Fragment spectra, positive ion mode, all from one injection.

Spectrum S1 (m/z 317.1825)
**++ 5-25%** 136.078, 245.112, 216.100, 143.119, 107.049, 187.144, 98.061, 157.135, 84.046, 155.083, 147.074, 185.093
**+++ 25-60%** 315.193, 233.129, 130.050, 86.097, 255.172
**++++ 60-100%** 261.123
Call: Fragments with one fitting formula: 157.135 C8H17N2O+, 130.050 C5H8NO3+, 86.097 C5H12N+. Possible markers: 86.097 (leucine or isoleucine immonium). It comes off at 0.7 min.

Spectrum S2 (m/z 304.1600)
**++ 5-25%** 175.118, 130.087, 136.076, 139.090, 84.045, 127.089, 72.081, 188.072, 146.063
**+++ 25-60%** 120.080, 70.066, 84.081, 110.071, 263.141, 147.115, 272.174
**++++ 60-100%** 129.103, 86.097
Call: Mass differences fit C5H7NO3 to 175.118. Fragments with one fitting formula: 110.071 C5H8N3+, 86.097 C5H12N+, 84.081 C5H10N+, 84.045 C4H6NO+, 72.081 C4H10N+, 70.066 C4H8N+. Possible markers: 110.071 (histidine immonium), 86.097 (leucine or isoleucine immonium), 84.081 (lysine or pipecolate immonium). It comes off at 2.9 min.

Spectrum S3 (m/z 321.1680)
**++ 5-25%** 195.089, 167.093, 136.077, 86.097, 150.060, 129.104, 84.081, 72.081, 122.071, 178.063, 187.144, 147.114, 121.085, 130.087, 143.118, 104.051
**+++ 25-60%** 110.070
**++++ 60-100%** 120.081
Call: Fragments with one fitting formula: 147.114 C6H15N2O2+, 136.077 C8H10NO+, 129.104 C6H13N2O+, 120.081 C8H10N+, 86.097 C5H12N+, 84.081 C5H10N+, 72.081 C4H10N+. Possible markers: 136.077 (tyrosine immonium), 120.081 (phenylalanine immonium), 86.097 (leucine or isoleucine immonium). It comes off at 2.7 min.

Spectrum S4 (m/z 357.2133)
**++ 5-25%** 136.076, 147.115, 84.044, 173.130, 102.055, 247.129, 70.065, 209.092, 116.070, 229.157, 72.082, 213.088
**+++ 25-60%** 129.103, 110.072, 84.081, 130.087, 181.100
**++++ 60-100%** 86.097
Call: Fragments with one fitting formula: 102.055 C4H8NO2+, 86.097 C5H12N+, 84.081 C5H10N+, 72.082 C4H10N+, 70.065 C4H8N+. Possible markers: 86.097 (leucine or isoleucine immonium), 84.081 (lysine or pipecolate immonium), 70.065 (proline immonium). It comes off at 2.8 min.

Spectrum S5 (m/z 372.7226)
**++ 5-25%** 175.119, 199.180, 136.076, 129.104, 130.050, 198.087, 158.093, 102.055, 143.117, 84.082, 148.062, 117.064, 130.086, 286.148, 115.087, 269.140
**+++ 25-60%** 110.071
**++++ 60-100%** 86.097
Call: Fragments with one fitting formula: 130.050 C5H8NO3+, 129.104 C6H13N2O+, 115.087 C5H11N2O+, 102.055 C4H8NO2+, 86.097 C5H12N+, 84.082 C5H10N+. Possible markers: 86.097 (leucine or isoleucine immonium). It comes off at 2.7 min.

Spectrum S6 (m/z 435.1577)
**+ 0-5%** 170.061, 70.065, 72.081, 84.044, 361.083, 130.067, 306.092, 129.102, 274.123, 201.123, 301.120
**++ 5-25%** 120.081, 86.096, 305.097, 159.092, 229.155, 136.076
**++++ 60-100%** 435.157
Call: Fragments with one fitting formula: 159.092 C10H11N2+, 120.081 C8H10N+, 86.096 C5H12N+, 84.044 C4H6NO+, 72.081 C4H10N+, 70.065 C4H8N+. Possible markers: 159.092 (tryptophan immonium), 120.081 (phenylalanine immonium), 86.096 (leucine or isoleucine immonium). It comes off at 3.9 min.

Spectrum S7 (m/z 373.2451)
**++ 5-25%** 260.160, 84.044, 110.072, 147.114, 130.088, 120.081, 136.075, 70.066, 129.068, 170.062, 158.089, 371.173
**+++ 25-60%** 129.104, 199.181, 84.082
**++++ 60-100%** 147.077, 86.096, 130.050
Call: Fragments with one fitting formula: 147.077 C5H11N2O3+, 130.088 C6H12NO2+, 130.050 C5H8NO3+, 129.104 C6H13N2O+, 86.096 C5H12N+, 84.082 C5H10N+, 70.066 C4H8N+. Possible markers: 86.096 (leucine or isoleucine immonium), 84.082 (lysine or pipecolate immonium). It comes off at 2.6 min.

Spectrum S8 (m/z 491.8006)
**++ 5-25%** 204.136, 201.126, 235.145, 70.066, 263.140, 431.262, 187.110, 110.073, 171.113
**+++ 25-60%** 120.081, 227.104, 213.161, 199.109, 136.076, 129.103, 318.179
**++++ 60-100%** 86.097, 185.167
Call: Fragments with one fitting formula: 120.081 C8H10N+, 86.097 C5H12N+, 70.066 C4H8N+. Possible markers: 120.081 (phenylalanine immonium), 86.097 (leucine or isoleucine immonium), 70.066 (proline immonium). It comes off at 3.8 min.

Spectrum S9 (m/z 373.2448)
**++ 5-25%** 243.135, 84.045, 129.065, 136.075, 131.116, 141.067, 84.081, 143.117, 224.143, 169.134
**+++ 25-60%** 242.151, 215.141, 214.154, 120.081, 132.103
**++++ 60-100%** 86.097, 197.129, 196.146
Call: [M+H]+ of C17H32N4O5; a weak lead is Gln-Leu-Ile, CCC(C)C(NC(=O)C(CC(C)C)NC(=O)C(N)CCC(N)=O)C(=O)O or something close to it. Confidence 0.51. It comes off at 3.4 min.
Peak assignments: m/z 243.135 C11H19N2O4+; m/z 242.151 C11H20N3O3+; m/z 224.143 C13H20O3+•; m/z 215.141 C10H19N2O3+; m/z 197.129 C10H17N2O2+; m/z 196.146 C10H18N3O+; m/z 169.134 C9H17N2O+; m/z 141.067 C6H9N2O2+; m/z 136.075 C6H8N4+•; m/z 132.103 C6H14NO2+; m/z 120.081 C8H10N+; m/z 86.097 C5H12N+; m/z 84.081 C5H10N+; m/z 84.045 C4H6NO+

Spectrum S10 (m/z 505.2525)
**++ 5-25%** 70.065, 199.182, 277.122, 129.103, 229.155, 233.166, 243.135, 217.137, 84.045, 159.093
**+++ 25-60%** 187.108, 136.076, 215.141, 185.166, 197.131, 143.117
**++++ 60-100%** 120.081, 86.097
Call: Fragments with one fitting formula: 159.093 C10H11N2+, 120.081 C8H10N+, 86.097 C5H12N+, 84.045 C4H6NO+, 70.065 C4H8N+. Possible markers: 159.093 (tryptophan immonium), 120.081 (phenylalanine immonium), 86.097 (leucine or isoleucine immonium). It comes off at 3.8 min.

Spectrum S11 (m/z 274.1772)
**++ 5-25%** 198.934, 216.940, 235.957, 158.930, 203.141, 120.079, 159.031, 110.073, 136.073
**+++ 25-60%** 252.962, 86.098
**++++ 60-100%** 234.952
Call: Best ion formula, uncertain: C12H24N3O4+. Another ion of the same compound would help confirm this. Some main peaks are unassigned, so the spectrum may be mixed. It comes off at 1.5 min.

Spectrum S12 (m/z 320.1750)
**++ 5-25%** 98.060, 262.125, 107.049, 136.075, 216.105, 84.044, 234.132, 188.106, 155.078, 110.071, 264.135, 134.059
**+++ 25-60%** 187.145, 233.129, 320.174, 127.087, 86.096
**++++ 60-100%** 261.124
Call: [M+H]+ of C15H21N5O3; a weak lead is N=C(N)NCCCC1NC(=O)C(Cc2ccc(O)cc2)NC1=O or something close to it. Confidence 0.65. It comes off at 0.7 min.
Peak assignments: m/z 320.174 precursor; m/z 264.135 C13H18N3O3+ loss of C2H4N2; m/z 261.124 C14H17N2O3+ loss of CH5N3; m/z 216.105 C13H14NO2+; m/z 188.106 C10H12N4+•; m/z 187.145 C9H19N2O2+; m/z 136.075 C6H8N4+•; m/z 127.087 C6H11N2O+; m/z 107.049 C7H7O+; m/z 98.060 C5H8NO+; m/z 86.096 C5H12N+; m/z 84.044 C4H6NO+
Possible structures for C15H21N5O3 [M+H]+ (probability): N=C(N)NCCCC1NC(=O)C(Cc2ccc(O)cc2)NC1=O, p=0.65; not listed, p=0.35

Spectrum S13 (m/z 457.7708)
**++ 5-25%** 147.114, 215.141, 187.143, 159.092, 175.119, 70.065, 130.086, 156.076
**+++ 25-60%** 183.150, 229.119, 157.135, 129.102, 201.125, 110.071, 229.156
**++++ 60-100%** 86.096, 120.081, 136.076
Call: Fragments with one fitting formula: 159.092 C10H11N2+, 157.135 C8H17N2O+, 120.081 C8H10N+, 86.096 C5H12N+, 70.065 C4H8N+. Possible markers: 159.092 (tryptophan immonium), 120.081 (phenylalanine immonium), 86.096 (leucine or isoleucine immonium). It comes off at 3.5 min.

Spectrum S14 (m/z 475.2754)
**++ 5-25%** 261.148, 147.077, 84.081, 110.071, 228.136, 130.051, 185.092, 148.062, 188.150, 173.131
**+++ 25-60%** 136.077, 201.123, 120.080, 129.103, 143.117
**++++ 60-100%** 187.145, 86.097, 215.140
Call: Best ion formula, uncertain: C21H39N4O8+. A better scan would help confirm this. Confidence 0.70. It comes off at 3.1 min.
Peak assignments: m/z 261.148 C14H19N3O2+•; m/z 228.136 C10H18N3O3+; m/z 215.140 C10H19N2O3+; m/z 187.145 C9H19N2O2+; m/z 185.092 C8H13N2O3+; m/z 173.131 C8H17N2O2+; m/z 148.062 C5H10NO4+; m/z 147.077 C5H11N2O3+; m/z 136.077 C8H10NO+; m/z 130.051 C5H8NO3+; m/z 129.103 C6H13N2O+; m/z 110.071 C5H8N3+; m/z 86.097 C5H12N+; m/z 84.081 C5H10N+

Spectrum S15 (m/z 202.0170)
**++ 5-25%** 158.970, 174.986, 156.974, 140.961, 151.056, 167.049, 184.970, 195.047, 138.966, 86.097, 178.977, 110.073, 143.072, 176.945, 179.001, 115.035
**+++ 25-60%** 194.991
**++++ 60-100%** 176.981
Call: Likely inorganic or metal-containing ion. Confidence 0.80. It comes off at 1.9 min.

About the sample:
Organism: Mus musculus
MS platform: maXis
Preparation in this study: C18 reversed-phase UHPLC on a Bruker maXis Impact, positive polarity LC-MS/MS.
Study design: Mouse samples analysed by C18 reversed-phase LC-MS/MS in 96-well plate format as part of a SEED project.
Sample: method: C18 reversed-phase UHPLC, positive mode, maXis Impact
Title: SEED - select analysis files
